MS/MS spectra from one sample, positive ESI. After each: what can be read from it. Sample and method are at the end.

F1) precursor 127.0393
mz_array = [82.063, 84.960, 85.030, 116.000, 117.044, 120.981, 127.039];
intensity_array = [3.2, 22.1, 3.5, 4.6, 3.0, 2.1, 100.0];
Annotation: Mass differences fit C2H2O to 85.030. Small ions: 85.030 C4H5O2+. Elutes at 0.6 min.

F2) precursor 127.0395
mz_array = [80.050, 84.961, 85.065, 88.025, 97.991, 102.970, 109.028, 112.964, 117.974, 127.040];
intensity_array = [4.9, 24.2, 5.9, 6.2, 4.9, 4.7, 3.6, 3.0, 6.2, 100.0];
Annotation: Ion formula probably C6H7O3+. The call may need more than this one scan. Elutes at 0.6 min.

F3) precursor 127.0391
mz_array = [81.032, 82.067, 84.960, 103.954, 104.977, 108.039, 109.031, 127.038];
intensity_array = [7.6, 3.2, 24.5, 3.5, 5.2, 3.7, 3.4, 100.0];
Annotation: Composition C6H7O3+; not identified further. Elutes at 0.7 min.

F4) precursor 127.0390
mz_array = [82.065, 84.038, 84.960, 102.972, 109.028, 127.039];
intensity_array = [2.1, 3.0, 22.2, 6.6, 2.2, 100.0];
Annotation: Ion formula probably C6H7O3+. Elutes at 0.7 min.

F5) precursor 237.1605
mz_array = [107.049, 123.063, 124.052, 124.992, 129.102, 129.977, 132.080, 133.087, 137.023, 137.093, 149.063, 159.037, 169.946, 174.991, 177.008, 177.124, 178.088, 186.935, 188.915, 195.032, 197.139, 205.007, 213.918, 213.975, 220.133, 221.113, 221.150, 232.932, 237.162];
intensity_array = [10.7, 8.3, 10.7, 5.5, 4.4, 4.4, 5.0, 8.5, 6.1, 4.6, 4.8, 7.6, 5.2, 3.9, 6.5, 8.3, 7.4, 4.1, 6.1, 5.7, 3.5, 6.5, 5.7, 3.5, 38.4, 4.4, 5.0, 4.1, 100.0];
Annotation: Ion formula probably C13H21N2O2+. Elutes at 0.7 min.

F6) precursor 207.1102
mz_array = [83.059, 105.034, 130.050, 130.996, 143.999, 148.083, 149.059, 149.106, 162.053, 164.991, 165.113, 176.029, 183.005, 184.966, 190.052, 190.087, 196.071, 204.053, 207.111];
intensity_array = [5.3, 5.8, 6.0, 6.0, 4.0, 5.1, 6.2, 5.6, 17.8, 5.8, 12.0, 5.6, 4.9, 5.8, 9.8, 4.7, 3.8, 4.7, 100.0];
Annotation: Composition C9H16N2NaO2+; not identified further. This ion alone may not settle the call. Elutes at 0.8 min.

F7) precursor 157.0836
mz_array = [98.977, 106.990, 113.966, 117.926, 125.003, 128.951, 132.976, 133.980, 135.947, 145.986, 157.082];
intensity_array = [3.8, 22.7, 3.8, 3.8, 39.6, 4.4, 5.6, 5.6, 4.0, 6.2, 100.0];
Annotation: Ion formula probably C6H14NaO3+. The call may need more than this one scan. Elutes at 0.8 min.

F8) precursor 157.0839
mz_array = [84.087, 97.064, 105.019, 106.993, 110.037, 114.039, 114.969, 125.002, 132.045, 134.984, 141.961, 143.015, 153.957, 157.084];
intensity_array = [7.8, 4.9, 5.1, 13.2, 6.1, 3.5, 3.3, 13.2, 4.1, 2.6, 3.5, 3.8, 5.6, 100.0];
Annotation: Ion formula probably C6H14NaO3+. The call may need more than this one scan. Elutes at 0.8 min.

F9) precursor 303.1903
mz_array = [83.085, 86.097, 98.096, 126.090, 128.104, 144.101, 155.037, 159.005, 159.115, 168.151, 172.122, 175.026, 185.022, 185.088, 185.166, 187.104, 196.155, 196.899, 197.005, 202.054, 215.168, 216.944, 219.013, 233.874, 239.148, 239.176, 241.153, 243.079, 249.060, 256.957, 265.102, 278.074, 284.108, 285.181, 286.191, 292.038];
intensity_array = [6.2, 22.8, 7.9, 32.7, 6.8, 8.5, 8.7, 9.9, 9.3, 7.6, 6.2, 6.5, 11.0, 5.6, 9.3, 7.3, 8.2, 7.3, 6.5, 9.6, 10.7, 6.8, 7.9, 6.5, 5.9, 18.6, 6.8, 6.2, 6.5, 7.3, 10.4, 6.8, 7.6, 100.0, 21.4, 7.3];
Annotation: Ion formula probably C14H27N2O5+. Elutes at 0.9 min.
Assigned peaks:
- 83.085: C6H11+
- 86.097: C5H12N+
- 98.096: C6H12N+
- 185.166: C10H21N2O+
- 239.176: C13H23N2O2+
- 241.153: C12H21N2O3+
- 285.181: C14H25N2O4+

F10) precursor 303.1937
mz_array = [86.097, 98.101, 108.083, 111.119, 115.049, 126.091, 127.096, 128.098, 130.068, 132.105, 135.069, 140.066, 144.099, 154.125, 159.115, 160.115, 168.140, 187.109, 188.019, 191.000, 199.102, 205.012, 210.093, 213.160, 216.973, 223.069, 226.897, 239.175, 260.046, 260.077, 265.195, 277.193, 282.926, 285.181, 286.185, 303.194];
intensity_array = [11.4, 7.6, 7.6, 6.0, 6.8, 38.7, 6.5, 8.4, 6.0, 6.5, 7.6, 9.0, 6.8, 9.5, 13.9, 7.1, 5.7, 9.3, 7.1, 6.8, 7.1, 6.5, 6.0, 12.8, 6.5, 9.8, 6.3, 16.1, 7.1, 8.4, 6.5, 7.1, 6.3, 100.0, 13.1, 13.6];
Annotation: Ion formula probably C14H27N2O5+. This scan alone may not settle the call. Elutes at 0.9 min.
Assigned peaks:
- 86.097: C5H12N+
- 115.049: C4H7N2O2+
- 126.091: C7H12NO+
- 187.109: C8H15N2O3+
- 213.160: C11H21N2O2+
- 239.175: C13H23N2O2+
- 285.181: C14H25N2O4+
- 303.194: precursor

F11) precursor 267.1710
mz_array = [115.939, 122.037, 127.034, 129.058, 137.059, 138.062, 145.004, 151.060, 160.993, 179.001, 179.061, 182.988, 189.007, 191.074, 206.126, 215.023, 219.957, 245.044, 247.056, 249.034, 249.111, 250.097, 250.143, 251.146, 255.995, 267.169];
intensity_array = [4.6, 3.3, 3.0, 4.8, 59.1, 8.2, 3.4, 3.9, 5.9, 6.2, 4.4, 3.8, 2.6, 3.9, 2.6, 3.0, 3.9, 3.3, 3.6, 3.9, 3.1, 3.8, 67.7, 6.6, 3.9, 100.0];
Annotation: C14H23N2O3+; most likely C14H22N2O3 as [M+H]+. No structure assigned. Elutes at 0.9 min.
Candidates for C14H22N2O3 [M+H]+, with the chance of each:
- COc1cc(CCC(=O)NCCCCN)ccc1O 0.18
- none of these 0.82
Assigned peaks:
- 137.059: C8H9O2+
- 250.143: C14H20NO3+
- 267.169: precursor

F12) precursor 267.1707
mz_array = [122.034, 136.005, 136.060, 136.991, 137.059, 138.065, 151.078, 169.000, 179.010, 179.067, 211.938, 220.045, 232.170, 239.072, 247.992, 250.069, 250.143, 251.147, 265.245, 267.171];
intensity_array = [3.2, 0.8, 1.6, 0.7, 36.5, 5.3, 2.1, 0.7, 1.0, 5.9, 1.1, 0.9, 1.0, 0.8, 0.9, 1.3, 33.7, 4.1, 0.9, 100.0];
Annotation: C14H23N2O3+; most likely C14H22N2O3 as [M+H]+. No structure assigned. This scan alone may not settle the call. Elutes at 1.0 min.
Candidates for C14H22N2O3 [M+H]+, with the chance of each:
- COc1cc(CCC(=O)NCCCCN)ccc1O 0.12
- N-(5-aminopentyl)-3-(3,4-dihydroxyphenyl)propanamide, NCCCCCNC(=O)CCc1ccc(O)c(O)c1 0.03
- none of these 0.85
Assigned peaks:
- 137.059: C8H9O2+
- 250.143: C14H20NO3+
- 267.171: precursor

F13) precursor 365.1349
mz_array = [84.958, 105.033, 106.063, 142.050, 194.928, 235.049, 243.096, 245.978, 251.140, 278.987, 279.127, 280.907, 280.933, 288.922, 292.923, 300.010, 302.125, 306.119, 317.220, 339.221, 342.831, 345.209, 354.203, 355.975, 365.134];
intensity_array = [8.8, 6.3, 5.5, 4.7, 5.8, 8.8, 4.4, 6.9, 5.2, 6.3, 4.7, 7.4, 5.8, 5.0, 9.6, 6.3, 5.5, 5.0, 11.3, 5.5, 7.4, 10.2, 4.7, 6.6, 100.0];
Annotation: Composition C20H22NaO5+; not identified further. This ion alone may not settle the call. Elutes at 1.0 min.

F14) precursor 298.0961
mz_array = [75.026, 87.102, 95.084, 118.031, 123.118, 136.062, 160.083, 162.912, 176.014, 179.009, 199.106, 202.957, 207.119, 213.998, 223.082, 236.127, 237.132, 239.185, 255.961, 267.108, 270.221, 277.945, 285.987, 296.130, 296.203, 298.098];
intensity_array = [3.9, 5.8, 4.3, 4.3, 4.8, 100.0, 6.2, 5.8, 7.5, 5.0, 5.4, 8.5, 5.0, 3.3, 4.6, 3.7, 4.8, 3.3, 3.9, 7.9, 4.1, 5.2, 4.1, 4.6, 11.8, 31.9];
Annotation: Likely 5'-methylthioadenosine, CSCC1OC(n2cnc3c(N)ncnc32)C(O)C1O (C11H15N5O3S, [M+H]+). This scan alone may not settle the call. Elutes at 1.1 min.
Candidates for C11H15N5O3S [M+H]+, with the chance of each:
- 5'-methylthioadenosine, CSCC1OC(n2cnc3c(N)ncnc32)C(O)C1O 0.74
- none of these 0.26
Assigned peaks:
- 136.062: C5H6N5+ protonated adenine
- 176.014: C4H6N3O3S+
- 223.082: C9H11N4O3+
- 298.098: precursor

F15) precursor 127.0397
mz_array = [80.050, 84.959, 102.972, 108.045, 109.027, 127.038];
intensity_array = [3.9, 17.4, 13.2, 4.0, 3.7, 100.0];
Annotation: Ion formula probably C6H7O3+. This scan alone may not settle the call. Elutes at 1.1 min.

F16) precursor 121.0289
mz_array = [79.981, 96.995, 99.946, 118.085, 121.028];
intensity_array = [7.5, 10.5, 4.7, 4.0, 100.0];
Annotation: Ion formula probably C7H5O2+. This ion alone may not settle the call. Elutes at 1.2 min.

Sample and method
Sample origin: Homo sapiens
MS platform: impact
Preparation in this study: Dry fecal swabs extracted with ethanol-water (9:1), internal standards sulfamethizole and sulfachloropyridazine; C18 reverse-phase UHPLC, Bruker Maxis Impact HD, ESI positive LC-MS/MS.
Time: day 18
Material: feces
Extract: ethanol-water (9:1)
Clinical group: healthy
Method: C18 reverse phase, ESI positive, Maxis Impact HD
Title: Malawi Legume Study
